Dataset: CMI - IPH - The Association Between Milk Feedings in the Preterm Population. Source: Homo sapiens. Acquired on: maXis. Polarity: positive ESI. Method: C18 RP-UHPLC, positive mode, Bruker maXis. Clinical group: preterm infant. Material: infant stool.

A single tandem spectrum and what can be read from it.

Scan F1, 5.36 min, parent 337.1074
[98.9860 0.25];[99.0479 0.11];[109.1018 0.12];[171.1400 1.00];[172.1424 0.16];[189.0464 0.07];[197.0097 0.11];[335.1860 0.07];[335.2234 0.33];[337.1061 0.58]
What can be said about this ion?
Best ion formula, uncertain: C18H18NaO5+. Another ion of the same compound would help confirm this. Much of the strong signal is not assigned to this ion.
